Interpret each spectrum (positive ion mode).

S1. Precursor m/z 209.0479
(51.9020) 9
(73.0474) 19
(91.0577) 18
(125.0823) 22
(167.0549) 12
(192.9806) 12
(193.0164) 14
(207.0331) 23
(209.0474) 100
Likely metal adduct ion. RT 976 s.

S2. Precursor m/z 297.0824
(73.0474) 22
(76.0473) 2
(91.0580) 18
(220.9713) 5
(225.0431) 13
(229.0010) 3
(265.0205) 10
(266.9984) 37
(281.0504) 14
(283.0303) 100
Reads as iron adduct ion (FeC10H25O4S+). RT 978 s.

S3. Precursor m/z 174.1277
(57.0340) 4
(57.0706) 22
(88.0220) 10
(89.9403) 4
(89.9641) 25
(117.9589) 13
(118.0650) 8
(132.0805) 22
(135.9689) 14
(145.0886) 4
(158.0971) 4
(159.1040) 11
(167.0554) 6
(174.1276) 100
The ion is C12H16N+. RT 978 s.

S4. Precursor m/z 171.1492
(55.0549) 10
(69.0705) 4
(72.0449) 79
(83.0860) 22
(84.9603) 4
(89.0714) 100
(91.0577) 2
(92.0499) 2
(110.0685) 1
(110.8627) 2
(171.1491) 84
Likely formula C9H18N2O ([M+H]+, ion C9H19N2O+). RT 980 s.
Peaks: m/z 55.0549 C4H7+ | m/z 69.0705 C5H9+ | m/z 72.0449 C3H6NO+ (loss of C6H13N) | m/z 83.0860 C6H11+ (loss of C3H8N2O) | m/z 89.0714 C3H9N2O+ (loss of C6H10) | m/z 171.1491 C9H19N2O+ (precursor)
Possible structures for C9H18N2O [M+H]+ (probability): 3-Cyclohexyl-1,1-dimethylurea, CN(C)C(=O)NC1CCCCC1, p=0.14 | not listed, p=0.86

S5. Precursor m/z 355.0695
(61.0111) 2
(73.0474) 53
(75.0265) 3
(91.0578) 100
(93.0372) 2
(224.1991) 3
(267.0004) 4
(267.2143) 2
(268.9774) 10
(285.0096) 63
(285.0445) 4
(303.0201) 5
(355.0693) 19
Likely siloxane background ion. RT 981 s.

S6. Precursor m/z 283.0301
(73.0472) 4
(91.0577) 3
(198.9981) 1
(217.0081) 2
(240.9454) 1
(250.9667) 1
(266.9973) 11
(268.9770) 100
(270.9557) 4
Likely inorganic or metal-containing ion. RT 981 s.

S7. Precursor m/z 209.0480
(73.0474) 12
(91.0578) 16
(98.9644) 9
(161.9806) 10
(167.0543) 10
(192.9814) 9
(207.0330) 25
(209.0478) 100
Likely siloxane background ion. RT 982 s.

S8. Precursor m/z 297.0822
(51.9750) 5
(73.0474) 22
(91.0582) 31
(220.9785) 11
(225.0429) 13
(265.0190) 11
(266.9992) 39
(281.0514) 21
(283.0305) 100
Reads as iron adduct ion (FeC10H25O4S+). RT 984 s.

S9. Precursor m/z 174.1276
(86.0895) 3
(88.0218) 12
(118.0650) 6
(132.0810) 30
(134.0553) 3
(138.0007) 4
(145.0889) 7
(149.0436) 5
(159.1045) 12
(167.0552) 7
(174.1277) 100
Likely 2,2,4-Trimethyl-1,2-dihydroquinoline, CC1=CC(C)(C)Nc2ccccc21 (C12H15N, [M+H]+). RT 984 s.
Peaks: m/z 118.0650 C8H8N+ (loss of C4H8) | m/z 132.0810 C9H10N+ (loss of C3H6) | m/z 145.0889 C10H11N+• | m/z 159.1045 C11H13N+• | m/z 174.1277 C12H16N+ (precursor)
Possible structures for C12H15N [M+H]+ (probability): 2,2,4-Trimethyl-1,2-dihydroquinoline, CC1=CC(C)(C)Nc2ccccc21, p=0.81 | not listed, p=0.19

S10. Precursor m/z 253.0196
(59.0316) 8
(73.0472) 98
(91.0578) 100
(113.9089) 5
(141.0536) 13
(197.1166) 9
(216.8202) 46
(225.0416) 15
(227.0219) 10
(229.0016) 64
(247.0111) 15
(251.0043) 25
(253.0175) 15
Reads as iron adduct ion (FeC7H17O4S+). RT 985 s.

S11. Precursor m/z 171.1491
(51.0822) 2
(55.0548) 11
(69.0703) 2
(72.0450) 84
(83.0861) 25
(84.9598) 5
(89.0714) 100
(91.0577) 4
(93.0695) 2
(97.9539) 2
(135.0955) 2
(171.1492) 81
Likely formula C9H18N2O ([M+H]+, ion C9H19N2O+). RT 986 s.
Peaks: m/z 55.0548 C4H7+ | m/z 72.0450 C3H6NO+ (loss of C6H13N) | m/z 83.0861 C6H11+ (loss of C3H8N2O) | m/z 89.0714 C3H9N2O+ (loss of C6H10) | m/z 171.1492 C9H19N2O+ (precursor)
Possible structures for C9H18N2O [M+H]+ (probability): 3-Cyclohexyl-1,1-dimethylurea, CN(C)C(=O)NC1CCCCC1, p=0.14 | not listed, p=0.86

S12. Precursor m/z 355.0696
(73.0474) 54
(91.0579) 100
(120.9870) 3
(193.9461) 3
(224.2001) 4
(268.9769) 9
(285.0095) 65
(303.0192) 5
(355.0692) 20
Likely siloxane background ion. RT 986 s.

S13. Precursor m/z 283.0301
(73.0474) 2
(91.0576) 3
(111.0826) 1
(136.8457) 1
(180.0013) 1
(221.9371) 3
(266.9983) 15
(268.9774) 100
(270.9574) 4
Likely inorganic or metal-containing ion. RT 987 s.

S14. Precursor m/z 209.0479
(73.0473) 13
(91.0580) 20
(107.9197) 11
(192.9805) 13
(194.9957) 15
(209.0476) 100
Likely siloxane background ion. A better scan would help confirm this. RT 987 s.

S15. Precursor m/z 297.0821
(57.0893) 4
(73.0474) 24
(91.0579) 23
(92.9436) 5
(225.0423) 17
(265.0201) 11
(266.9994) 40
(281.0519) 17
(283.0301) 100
Reads as iron adduct ion (FeC10H25O4S+). RT 989 s.

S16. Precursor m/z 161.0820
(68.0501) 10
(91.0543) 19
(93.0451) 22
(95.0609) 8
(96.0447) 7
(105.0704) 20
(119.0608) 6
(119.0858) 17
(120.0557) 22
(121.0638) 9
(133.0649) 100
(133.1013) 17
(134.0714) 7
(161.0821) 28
Likely formula C8H8N4 ([M+H]+, ion C8H9N4+). RT 989 s.

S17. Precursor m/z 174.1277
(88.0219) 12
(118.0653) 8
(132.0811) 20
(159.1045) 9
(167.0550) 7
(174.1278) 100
Likely 2,2,4-Trimethyl-1,2-dihydroquinoline, CC1=CC(C)(C)Nc2ccccc21 (C12H15N, [M+H]+). RT 990 s.
Peaks: m/z 118.0653 C8H8N+ (loss of C4H8) | m/z 132.0811 C9H10N+ (loss of C3H6) | m/z 159.1045 C11H13N+• | m/z 174.1278 C12H16N+ (precursor)
Possible structures for C12H15N [M+H]+ (probability): 2,2,4-Trimethyl-1,2-dihydroquinoline, CC1=CC(C)(C)Nc2ccccc21, p=0.83 | not listed, p=0.17

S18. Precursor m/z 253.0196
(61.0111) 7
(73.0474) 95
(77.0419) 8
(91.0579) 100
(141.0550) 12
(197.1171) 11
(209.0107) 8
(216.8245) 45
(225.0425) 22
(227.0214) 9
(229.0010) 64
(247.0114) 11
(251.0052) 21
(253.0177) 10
Reads as iron adduct ion (FeC7H17O4S+). RT 991 s.

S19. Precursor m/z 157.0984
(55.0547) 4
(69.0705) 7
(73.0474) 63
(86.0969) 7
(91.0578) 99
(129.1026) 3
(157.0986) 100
Small ions: 86.0969 C5H12N+, 69.0705 C5H9+. RT 991 s.

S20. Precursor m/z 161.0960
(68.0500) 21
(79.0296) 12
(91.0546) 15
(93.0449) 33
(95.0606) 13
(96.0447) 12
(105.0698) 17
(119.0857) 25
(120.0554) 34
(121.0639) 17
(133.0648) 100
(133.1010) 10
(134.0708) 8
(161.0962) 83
Ion formula probably C11H13O+. RT 992 s.
Peaks: m/z 91.0546 C7H7+ (loss of C4H6O) | m/z 105.0698 C8H9+ (loss of C3H4O) | m/z 119.0857 C9H11+ (loss of C2H2O) | m/z 133.0648 C9H9O+ (loss of C2H4) | m/z 133.1010 C10H13+ (loss of CO) | m/z 161.0962 C11H13O+ (precursor)

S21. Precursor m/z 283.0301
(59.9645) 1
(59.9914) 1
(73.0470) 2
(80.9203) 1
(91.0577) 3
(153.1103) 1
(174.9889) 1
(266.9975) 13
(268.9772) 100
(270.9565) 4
Likely inorganic or metal-containing ion. RT 992 s.

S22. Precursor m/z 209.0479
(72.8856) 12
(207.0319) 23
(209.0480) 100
Likely siloxane background ion. A better scan would help confirm this. RT 993 s.

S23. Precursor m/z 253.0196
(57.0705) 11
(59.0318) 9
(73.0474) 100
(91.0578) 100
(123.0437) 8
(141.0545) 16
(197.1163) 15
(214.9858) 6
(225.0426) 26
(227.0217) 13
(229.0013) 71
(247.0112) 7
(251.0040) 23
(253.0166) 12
Reads as iron adduct ion (FeC7H17O4S+). RT 996 s.

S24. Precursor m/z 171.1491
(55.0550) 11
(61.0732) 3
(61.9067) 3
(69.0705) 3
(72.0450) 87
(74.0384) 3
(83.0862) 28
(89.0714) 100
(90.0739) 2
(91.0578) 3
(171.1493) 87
Likely formula C9H18N2O ([M+H]+, ion C9H19N2O+). RT 996 s.
Peaks: m/z 55.0550 C4H7+ | m/z 72.0450 C3H6NO+ (loss of C6H13N) | m/z 83.0862 C6H11+ (loss of C3H8N2O) | m/z 89.0714 C3H9N2O+ (loss of C6H10) | m/z 171.1493 C9H19N2O+ (precursor)
Possible structures for C9H18N2O [M+H]+ (probability): 3-Cyclohexyl-1,1-dimethylurea, CN(C)C(=O)NC1CCCCC1, p=0.14 | not listed, p=0.86

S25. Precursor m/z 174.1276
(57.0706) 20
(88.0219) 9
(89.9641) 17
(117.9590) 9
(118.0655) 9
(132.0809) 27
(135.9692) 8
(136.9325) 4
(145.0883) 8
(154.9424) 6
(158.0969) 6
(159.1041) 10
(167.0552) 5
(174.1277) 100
Likely 2,2,4-Trimethyl-1,2-dihydroquinoline, CC1=CC(C)(C)Nc2ccccc21 (C12H15N, [M+H]+). RT 997 s.
Peaks: m/z 57.0706 C4H9+ | m/z 118.0655 C8H8N+ (loss of C4H8) | m/z 132.0809 C9H10N+ (loss of C3H6) | m/z 145.0883 C10H11N+• | m/z 158.0969 C11H12N+ (loss of CH4) | m/z 159.1041 C11H13N+• | m/z 174.1277 C12H16N+ (precursor)
Possible structures for C12H15N [M+H]+ (probability): 2,2,4-Trimethyl-1,2-dihydroquinoline, CC1=CC(C)(C)Nc2ccccc21, p=0.72 | 3-tert-butyl-1H-indole, CC(C)(C)c1c[nH]c2ccccc12, p=0.06 | 2-tert-butyl-3H-indole, CC(C)(C)C1=Nc2ccccc2C1, p=0.04 | not listed, p=0.18

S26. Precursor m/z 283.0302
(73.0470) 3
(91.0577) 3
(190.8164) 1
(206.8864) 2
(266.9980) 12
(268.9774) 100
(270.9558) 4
Likely inorganic or metal-containing ion. RT 998 s.

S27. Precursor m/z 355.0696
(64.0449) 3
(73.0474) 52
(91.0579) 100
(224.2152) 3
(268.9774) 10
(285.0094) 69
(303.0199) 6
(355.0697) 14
Likely siloxane background ion. RT 998 s.

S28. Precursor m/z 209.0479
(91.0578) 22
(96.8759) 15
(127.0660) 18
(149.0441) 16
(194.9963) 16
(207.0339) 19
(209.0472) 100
Likely siloxane background ion. A better scan would help confirm this. RT 998 s.

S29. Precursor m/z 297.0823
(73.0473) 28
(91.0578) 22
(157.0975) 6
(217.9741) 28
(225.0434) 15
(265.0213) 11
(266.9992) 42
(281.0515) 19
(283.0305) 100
Reads as iron adduct ion (FeC10H25O4S+). RT 1001 s.

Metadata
Sample origin: Rivularia sp.
Mass spectrometer: Q Exactive HF
Preparation in this study: Methanol extract or standards injected on Kinetex C18 micro-flow column (150x1 mm) with water/acetonitrile 0.1% formic acid gradient; post-column ammonium acetate make-up and chymotrypsin infusion; Q Exactive HF, positive mode.
Run details: material: cyanobacterial biofilm crude extract
Dataset: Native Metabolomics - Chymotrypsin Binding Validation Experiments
